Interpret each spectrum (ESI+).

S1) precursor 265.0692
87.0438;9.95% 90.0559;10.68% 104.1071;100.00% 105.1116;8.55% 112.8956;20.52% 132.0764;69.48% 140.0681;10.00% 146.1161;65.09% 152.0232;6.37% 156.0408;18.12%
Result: Best ion formula, uncertain: C9H14KN4O3+. This ion alone may not settle the call. RT 15 s.

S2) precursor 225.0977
110.0335;3.96% 110.0722;16.24% 119.0357;3.42% 120.0806;4.24%[C8H10N+] 121.0637;9.36% 137.0458;100.00%[C5H5N4O+ loss of C4H8O2] 138.0493;3.74% 156.0795;4.82% 175.0623;3.57% 193.0724;30.44%[C8H9N4O2+ loss of CH4O]
Result: Likely formula C9H12N4O3 ([M+H]+, ion C9H13N4O3+). Class: Imidazopyrimidines. Confidence 0.73. RT 29 s.

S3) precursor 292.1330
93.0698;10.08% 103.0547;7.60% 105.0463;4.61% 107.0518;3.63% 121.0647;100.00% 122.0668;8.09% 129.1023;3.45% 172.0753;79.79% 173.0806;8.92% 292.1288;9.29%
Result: Small ions: 103.0547 C8H7+, 93.0698 C7H9+. No formula scored well. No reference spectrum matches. RT 200 s.

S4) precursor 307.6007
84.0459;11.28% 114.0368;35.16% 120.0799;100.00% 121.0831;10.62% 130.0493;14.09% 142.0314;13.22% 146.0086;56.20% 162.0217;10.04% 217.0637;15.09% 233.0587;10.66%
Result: No formula scored well. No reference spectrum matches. RT 222 s.

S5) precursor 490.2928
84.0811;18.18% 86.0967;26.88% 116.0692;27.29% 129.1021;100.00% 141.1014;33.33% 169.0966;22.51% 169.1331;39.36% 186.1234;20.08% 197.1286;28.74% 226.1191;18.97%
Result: Small ions: 86.0967 C5H12N+, 84.0811 C5H10N+. Commonly read as 86.0967 (leucine or isoleucine immonium), 84.0811 (lysine or pipecolate immonium), though other structures fit. No formula scored well. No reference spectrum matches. RT 223 s.

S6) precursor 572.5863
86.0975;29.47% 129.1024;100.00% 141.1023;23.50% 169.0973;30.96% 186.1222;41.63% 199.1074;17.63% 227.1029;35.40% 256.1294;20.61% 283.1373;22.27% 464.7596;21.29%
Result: Small ions: 129.1024 C6H13N2O+. No formula scored well. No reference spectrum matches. RT 242 s.

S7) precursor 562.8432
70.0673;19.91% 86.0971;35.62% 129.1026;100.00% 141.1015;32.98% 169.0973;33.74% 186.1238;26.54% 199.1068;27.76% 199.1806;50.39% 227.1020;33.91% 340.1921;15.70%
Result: Small ions: 129.1026 C6H13N2O+, 86.0971 C5H12N+. Commonly read as 86.0971 (leucine or isoleucine immonium), though other structures fit. No formula scored well. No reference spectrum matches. RT 254 s.

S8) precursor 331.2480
105.0334;25.76%[C7H5O+] 149.0127;5.66% 149.0596;100.00%[C9H9O2+] 150.0621;10.79% 158.9921;4.54% 295.2267;5.72%[C18H31O3+ loss of 2 H2O]
Result: Best ion formula, uncertain: C18H35O5+. This ion alone may not settle the call. Confidence 0.60. RT 331 s.

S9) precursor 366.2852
95.0854;10.87%[C7H11+] 109.1012;9.43%[C8H13+] 131.0017;10.40% 149.0116;10.60% 183.1746;23.91%[C12H23O+] 205.0383;13.09% 223.0485;19.04% 257.2110;100.00%[C15H29O3+] 258.2144;10.63% 331.2484;12.03%[C18H35O5+ loss of H2O + NH3]
Result: Best ion formula, uncertain: C18H40NO6+. Class: Glycerolipids. Confidence 0.80. RT 399 s.
Possible structures for C18H36O6 [M+NH4]+ (probability): [2-(2,3-dihydroxypropoxy)-3-hydroxypropyl] dodecanoate, CCCCCCCCCCCC(=O)OCC(CO)OCC(O)CO: 0.08; [3-(2,3-dihydroxypropoxy)-2-hydroxypropyl] dodecanoate, CCCCCCCCCCCC(=O)OCC(O)COCC(O)CO: 0.04; not listed: 0.88

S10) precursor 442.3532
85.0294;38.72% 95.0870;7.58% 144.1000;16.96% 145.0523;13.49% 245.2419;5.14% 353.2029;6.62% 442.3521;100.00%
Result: Best ion formula, uncertain: C25H48NO5+. A better scan would help confirm this. RT 415 s.

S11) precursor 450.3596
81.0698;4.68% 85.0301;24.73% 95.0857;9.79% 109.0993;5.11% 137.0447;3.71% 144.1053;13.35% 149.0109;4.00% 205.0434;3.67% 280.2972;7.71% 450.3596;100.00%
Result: The ion is C27H48NO4+. A better scan would help confirm this. RT 444 s.

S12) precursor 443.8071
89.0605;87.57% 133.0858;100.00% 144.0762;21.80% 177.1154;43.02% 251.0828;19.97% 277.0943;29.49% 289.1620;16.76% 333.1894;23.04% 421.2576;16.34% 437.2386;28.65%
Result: Small ions: 144.0762 C5H10N3O2+, 89.0605 C4H9O2+. Commonly read as 89.0605 (polyethylene glycol unit), though other structures fit. No formula scored well. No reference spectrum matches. RT 465 s.

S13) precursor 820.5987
89.0603;38.57%[C4H9O2+] 117.0912;11.43%[C6H13O2+] 133.0860;100.00%[C6H13O3+] 169.1949;17.10%[C12H25+] 177.1123;56.40%[C8H17O4+] 213.2211;11.55%[C14H29O+] 257.2464;17.07%[C16H33O2+] 301.2731;15.56%[C18H37O3+] 803.5724;25.56%[C40H83O15+ loss of NH3] 820.5986;76.76%[precursor]
Result: Likely formula C40H82O15 ([M+NH4]+, ion C40H86NO15+). Class: Organooxygen compounds. Confidence 0.83. RT 466 s.
Possible structures for C40H82O15 [M+NH4]+ (probability): CCCCCCCCCCCCOCCOCCOCCOCCOCCOCCOCCOCCOCCOCCOCCOCCOCCOCCO: 0.44; not listed: 0.56

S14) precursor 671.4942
89.0610;56.20% 117.0916;9.13%[C6H13O2+] 133.0857;100.00%[C6H13O3+] 169.1938;14.04% 177.1129;40.80%[C8H17O4+] 257.2498;12.03% 605.4290;17.42%[C32H61O10+ loss of C2H10O2] 622.3927;12.82% 627.4687;14.67%[C32H67O11+ loss of C2H4O] 668.4308;12.56%
Result: Tentatively CCCCCCCCCCCCOCCOCCOCCOCCOCCOCCOCCOCCOCCOCCOCCO or a related isomer (C34H70O12, [M+H]+). Class: Organooxygen compounds. Confidence 0.50. RT 470 s.
Possible structures for C34H70O12 [M+H]+ (probability): CCCCCCCCCCCCOCCOCCOCCOCCOCCOCCOCCOCCOCCOCCOCCO: 0.50; not listed: 0.50

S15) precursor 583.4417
85.1022;11.38% 89.0605;67.82%[C4H9O2+] 133.0855;100.00%[C6H13O3+] 134.0907;8.22% 169.1953;14.53%[C12H25+] 177.1117;33.08%[C8H17O4+] 213.2194;8.81% 257.2465;8.68%[C16H33O2+] 311.1974;8.37% 539.4151;12.38%[C28H59O9+ loss of C2H4O]
Result: Tentatively Polidocanol, CCCCCCCCCCCCOCCOCCOCCOCCOCCOCCOCCOCCOCCO or a related isomer (C30H62O10, [M+H]+). Class: Organooxygen compounds. Confidence 0.57. RT 471 s.
Possible structures for C30H62O10 [M+H]+ (probability): Polidocanol, CCCCCCCCCCCCOCCOCCOCCOCCOCCOCCOCCOCCOCCO: 0.57; not listed: 0.43

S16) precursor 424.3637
89.0607;100.00% 133.0861;96.34% 151.0956;14.92%[C6H15O4+] 177.1126;20.94% 239.1474;30.62% 355.2181;15.50% 421.3790;33.72%
Result: Best ion formula, uncertain: C22H50NO6+. This spectrum alone may not be enough to confirm it. Confidence 0.73. RT 474 s.
Possible structures for C22H46O6 [M+NH4]+ (probability): Laureth-5, CCCCCCCCCCCCOCCOCCOCCOCCOCCO: 0.15; CCCCCCCCCCC(C)OCCOCCOCCOCCOCCO: 0.13; CCCCCCCCCC(CC)OCCOCCOCCOCCOCCO: 0.06; not listed: 0.66

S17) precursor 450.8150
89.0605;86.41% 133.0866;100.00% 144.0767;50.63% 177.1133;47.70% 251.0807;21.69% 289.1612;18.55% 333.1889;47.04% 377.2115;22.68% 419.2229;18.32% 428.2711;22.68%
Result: Small ions: 133.0866 C6H13O3+, 89.0605 C4H9O2+. Commonly read as 133.0866 (polyethylene glycol unit), 89.0605 (polyethylene glycol unit), though other structures fit. No formula scored well. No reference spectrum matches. RT 485 s.

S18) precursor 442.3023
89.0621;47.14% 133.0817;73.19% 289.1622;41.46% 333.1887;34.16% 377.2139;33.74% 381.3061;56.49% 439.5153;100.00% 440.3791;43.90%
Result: Best ion formula, uncertain: C24H41N3NaO3+. This ion alone may not settle the call. Some main peaks are unassigned, so the spectrum may be mixed. RT 486 s.

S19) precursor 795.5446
89.0600;0.71%[C4H9O2+] 133.0856;1.07%[C6H13O3+] 177.1114;0.56%[C8H17O4+] 792.5933;0.97% 795.5441;100.00%[precursor]
Result: Likely formula C39H80O14 ([M+Na]+, ion C39H80NaO14+). Class: Organooxygen compounds. This ion alone may not settle the call. Confidence 0.85. RT 487 s.

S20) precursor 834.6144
89.0609;45.41% 117.0919;13.49%[C6H13O2+] 133.0861;100.00%[C6H13O3+] 177.1128;56.25%[C8H17O4+] 183.2112;22.11%[C13H27+] 184.0726;22.84%[C9H12O4+•] 221.1384;18.18%[C10H21O5+] 271.2630;16.21%[C17H35O2+] 817.5887;21.58%[C41H85O15+ loss of NH3] 834.6140;87.70%[precursor]
Result: Tentatively CCCCCCCCCCCCCOCCOCCOCCOCCOCCOCCOCCOCCOCCOCCOCCOCCOCCOCCO or a related isomer (C41H84O15, [M+NH4]+). Class: Organooxygen compounds. Confidence 0.50. RT 487 s.
Possible structures for C41H84O15 [M+NH4]+ (probability): CCCCCCCCCCCCCOCCOCCOCCOCCOCCOCCOCCOCCOCCOCCOCCOCCOCCOCCO: 0.37; CC(C)CCCCCCCCCCOCCOCCOCCOCCOCCOCCOCCOCCOCCOCCOCCOCCOCCOCCO: 0.05; not listed: 0.58

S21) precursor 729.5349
89.0607;55.32% 133.0854;100.00%[C6H13O3+] 177.1116;63.57%[C8H17O4+] 183.2102;12.95%[C13H27+] 184.0732;9.80% 221.1384;9.42%[C10H21O5+] 227.2372;9.12%[C15H31O+] 271.2626;16.06%[C17H35O2+] 377.2661;51.17% 726.4650;20.10%
Result: Tentatively CCCCCCCCCCCCCOCCOCCOCCOCCOCCOCCOCCOCCOCCOCCOCCOCCO or a related isomer (C37H76O13, [M+H]+). Class: Organooxygen compounds. Confidence 0.50. RT 489 s.
Possible structures for C37H76O13 [M+H]+ (probability): CCCCCCCCCCCCCOCCOCCOCCOCCOCCOCCOCCOCCOCCOCCOCCOCCO: 0.36; CC(C)CCCCCCCCCCOCCOCCOCCOCCOCCOCCOCCOCCOCCOCCOCCOCCO: 0.06; CCCCCCC(CCCCC)COCCOCCOCCOCCOCCOCCOCCOCCOCCOCCOCCOCCO: 0.05; CCCCCCCC(CCCCC)OCCOCCOCCOCCOCCOCCOCCOCCOCCOCCOCCOCCO: 0.04; not listed: 0.49

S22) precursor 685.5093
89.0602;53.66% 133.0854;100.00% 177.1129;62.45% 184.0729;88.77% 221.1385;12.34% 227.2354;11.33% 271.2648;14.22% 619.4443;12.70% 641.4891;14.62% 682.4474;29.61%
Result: Small ions: 89.0602 C4H9O2+. Commonly read as 89.0602 (polyethylene glycol unit), though other structures fit. No formula scored well. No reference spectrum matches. RT 491 s.

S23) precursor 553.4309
71.0871;11.09% 85.1022;9.94% 89.0604;99.12%[C4H9O2+] 133.0851;100.00%[C6H13O3+] 134.0865;8.45% 177.1122;47.56%[C8H17O4+] 183.2087;12.51% 271.2653;11.57% 327.2015;8.27%[C14H31O8+] 509.4045;16.75%[C27H57O8+ loss of C2H4O]
Result: Likely formula C29H60O9 ([M+H]+, ion C29H61O9+). Confidence 0.79. RT 494 s.
Possible structures for C29H60O9 [M+H]+ (probability): CCCCCCCCCCCC(C)OCCOCCOCCOCCOCCOCCOCCOCCO: 0.14; CCCCCCCCCCCCCOCCOCCOCCOCCOCCOCCOCCOCCO: 0.11; not listed: 0.75

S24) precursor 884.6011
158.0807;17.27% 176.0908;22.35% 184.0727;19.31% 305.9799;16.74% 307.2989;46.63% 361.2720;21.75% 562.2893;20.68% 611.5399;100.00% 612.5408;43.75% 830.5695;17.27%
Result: Precursor loses 3 H2O to 830.5695. No formula scored well. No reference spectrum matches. RT 582 s.

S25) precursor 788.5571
146.9818;12.72%[C2H5NaO4P+] 184.0733;100.00% 185.0771;11.00% 279.2674;3.12% 605.4871;4.06% 649.5198;2.87% 729.4843;18.23%[C41H71NaO7P+ loss of C3H9N] 730.4880;9.42% 785.5862;7.70% 788.5549;13.94%[precursor]
Result: Best ion formula, uncertain: C44H80NNaO7P+. Class: Glycerophospholipids. Confidence 0.58. RT 663 s.

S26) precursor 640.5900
255.2307;16.78%[C16H31O2+] 281.2449;5.32% 283.2631;100.00%[C18H35O2+] 284.2682;15.99% 285.2724;3.82% 309.2745;6.92% 311.2920;12.79% 312.2984;5.45% 638.5657;6.62% 640.5814;21.03%[precursor]
Result: Best ion formula, uncertain: C39H78NO5+. RT 732 s.

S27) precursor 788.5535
146.9825;16.70%[C2H5NaO4P+] 184.0739;100.00% 185.0780;16.94% 279.2729;5.16% 605.4951;11.97%[C41H65O3+] 606.4981;5.13% 729.4883;35.13% 730.4925;15.01% 785.5249;5.00% 785.5950;7.56%
Result: Best ion formula, uncertain: C44H80NNaO7P+. Class: Glycerophospholipids. Confidence 0.58. RT 739 s.

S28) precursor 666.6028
158.9686;4.06% 281.2502;7.43% 283.2632;100.00%[C18H35O2+] 284.2655;10.10% 309.2784;81.15%[C20H37O2+] 310.2831;18.47% 311.2913;7.23% 663.4648;9.16% 664.5869;9.31% 666.6019;54.35%[precursor]
Result: Likely formula C41H80NO5 ([M]+, ion C41H80NO5+). Confidence 0.88. RT 749 s.
Possible structures for C41H80NO5 [M]+ (probability): CCCCCCCCC=CCCCCCCCC(=O)OCC[N+](C)(CCO)CCOC(=O)CCCCCCCCCCCCCCC (in silico): 0.20; not listed: 0.80

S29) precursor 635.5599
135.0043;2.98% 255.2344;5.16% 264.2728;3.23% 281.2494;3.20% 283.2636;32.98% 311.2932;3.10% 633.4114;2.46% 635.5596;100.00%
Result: Formula candidates: C40H75O5+ (score 0.35, explains 45%). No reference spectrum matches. RT 760 s.

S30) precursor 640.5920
255.2307;17.13%[C16H31O2+] 256.2386;4.06% 264.2675;11.49%[C18H34N+] 265.2710;12.08% 283.2632;100.00%[C18H35O2+] 284.2697;17.30% 309.2809;6.29% 311.2937;13.60%[C20H39O2+] 638.5814;6.52% 640.5876;33.50%[precursor]
Result: Best ion formula, uncertain: C39H78NO5+. RT 768 s.

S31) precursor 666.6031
281.2490;14.04%[C18H33O2+] 283.2626;100.00%[C18H35O2+] 284.2656;24.18% 309.2790;75.98%[C20H37O2+] 310.2816;19.60% 311.2924;7.23% 663.4669;3.98% 664.4604;4.37% 664.5876;4.32% 666.6021;57.13%[precursor]
Result: Likely formula C41H80NO5 ([M]+, ion C41H80NO5+). Confidence 0.88. RT 781 s.
Possible structures for C41H80NO5 [M]+ (probability): CCCCCCCCC=CCCCCCCCC(=O)OCC[N+](C)(CCO)CCOC(=O)CCCCCCCCCCCCCCC (in silico): 0.20; not listed: 0.80

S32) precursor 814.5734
146.9828;79.98%[C2H5NaO4P+] 184.0746;25.93% 609.5244;17.25% 631.5051;22.75% 632.5095;12.96% 755.5008;97.36%[C43H73NaO7P+ loss of C3H9N] 756.4999;69.58% 757.5061;12.66% 812.5236;13.15% 814.5722;100.00%[precursor]
Result: Best ion formula, uncertain: C46H82NNaO7P+. Class: Glycerophospholipids. Confidence 0.68. RT 784 s.

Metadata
Source given for the study: food metagenome
MS platform: maXis
Sample: material: Veal_NS_raw; extract: ethanol-water (19:1); method: C18 reverse phase UHPLC, ESI positive, Bruker maXis impact HD; setting: solid material, frozen
Study: GFOP - Food - Beverage - Data set 1
Tags: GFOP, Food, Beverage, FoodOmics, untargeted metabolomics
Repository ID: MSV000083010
